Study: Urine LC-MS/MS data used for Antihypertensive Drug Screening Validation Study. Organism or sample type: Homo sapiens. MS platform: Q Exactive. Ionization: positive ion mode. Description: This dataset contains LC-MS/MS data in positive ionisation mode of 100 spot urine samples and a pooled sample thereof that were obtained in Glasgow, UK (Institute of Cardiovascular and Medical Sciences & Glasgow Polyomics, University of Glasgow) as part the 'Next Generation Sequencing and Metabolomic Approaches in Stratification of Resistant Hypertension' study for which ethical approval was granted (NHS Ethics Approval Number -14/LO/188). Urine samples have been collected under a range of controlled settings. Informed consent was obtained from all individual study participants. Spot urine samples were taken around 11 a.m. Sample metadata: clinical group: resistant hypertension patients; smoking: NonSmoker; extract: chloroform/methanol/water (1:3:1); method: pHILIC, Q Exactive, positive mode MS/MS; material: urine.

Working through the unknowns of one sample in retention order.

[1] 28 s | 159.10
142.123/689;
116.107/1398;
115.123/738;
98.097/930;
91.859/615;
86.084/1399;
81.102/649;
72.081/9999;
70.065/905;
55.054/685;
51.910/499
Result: By mass alone: 55.054 C4H7+.

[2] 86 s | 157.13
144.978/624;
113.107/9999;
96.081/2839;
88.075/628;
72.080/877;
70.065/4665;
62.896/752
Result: By mass alone: 113.107 C6H13N2+.

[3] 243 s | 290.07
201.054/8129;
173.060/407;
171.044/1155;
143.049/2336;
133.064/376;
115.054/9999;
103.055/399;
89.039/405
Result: By mass alone: 115.054 C9H7+.

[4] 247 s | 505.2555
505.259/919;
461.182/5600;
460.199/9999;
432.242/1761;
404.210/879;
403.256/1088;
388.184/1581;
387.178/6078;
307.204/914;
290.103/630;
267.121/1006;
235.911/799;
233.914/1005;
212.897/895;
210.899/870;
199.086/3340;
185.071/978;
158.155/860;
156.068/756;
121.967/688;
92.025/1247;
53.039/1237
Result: By mass alone: 158.155 C9H20NO+, 53.039 C4H5+.

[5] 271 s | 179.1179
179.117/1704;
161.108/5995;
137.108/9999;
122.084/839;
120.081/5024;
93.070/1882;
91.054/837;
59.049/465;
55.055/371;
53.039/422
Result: By mass alone: 137.108 C8H13N2+, 93.070 C7H9+, 91.054 C7H7+.

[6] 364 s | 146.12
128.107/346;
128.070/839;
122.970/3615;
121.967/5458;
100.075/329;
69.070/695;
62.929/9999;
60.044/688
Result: No confident match or formula.

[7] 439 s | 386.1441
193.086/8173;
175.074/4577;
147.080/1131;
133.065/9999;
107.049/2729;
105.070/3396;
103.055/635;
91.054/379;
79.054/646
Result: By mass alone: 107.049 C7H7O+, 105.070 C8H9+, 103.055 C8H7+, 79.054 C6H7+.

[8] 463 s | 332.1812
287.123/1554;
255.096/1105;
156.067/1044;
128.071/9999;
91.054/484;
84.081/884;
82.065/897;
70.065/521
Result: By mass alone: 128.071 C6H10NO2+, 84.081 C5H10N+, 82.065 C5H8N+, 70.065 C4H8N+.

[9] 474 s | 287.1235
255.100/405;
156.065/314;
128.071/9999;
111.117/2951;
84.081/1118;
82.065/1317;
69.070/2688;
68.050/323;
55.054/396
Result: By mass alone: 128.071 C6H10NO2+, 84.081 C5H10N+, 82.065 C5H8N+, 69.070 C5H9+.

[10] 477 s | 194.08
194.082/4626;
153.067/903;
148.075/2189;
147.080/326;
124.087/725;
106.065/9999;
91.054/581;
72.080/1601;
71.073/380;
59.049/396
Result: By mass alone: 124.087 C6H10N3+, 106.065 C7H8N+, 91.054 C7H7+, 72.080 C4H10N+.

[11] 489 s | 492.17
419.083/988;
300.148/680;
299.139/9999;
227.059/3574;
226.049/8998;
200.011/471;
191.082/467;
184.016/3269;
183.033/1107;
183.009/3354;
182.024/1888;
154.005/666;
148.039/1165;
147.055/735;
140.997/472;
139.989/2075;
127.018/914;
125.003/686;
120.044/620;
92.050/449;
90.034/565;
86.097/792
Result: By mass alone: 90.034 C6H4N+, 86.097 C5H12N+.

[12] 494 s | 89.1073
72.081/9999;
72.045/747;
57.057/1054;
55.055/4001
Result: By mass alone: 72.081 C4H10N+.

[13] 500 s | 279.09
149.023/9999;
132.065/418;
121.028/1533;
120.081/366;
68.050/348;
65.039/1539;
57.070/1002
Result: By mass alone: 65.039 C5H5+, 57.070 C4H9+.

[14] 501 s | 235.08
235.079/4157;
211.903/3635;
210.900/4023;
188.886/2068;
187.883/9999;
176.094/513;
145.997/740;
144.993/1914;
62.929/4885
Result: Reads as inorganic or metal-containing ion.

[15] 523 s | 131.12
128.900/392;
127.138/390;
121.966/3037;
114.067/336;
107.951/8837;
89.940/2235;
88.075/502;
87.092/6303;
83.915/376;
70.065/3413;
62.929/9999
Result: By mass alone: 87.092 C4H11N2+.
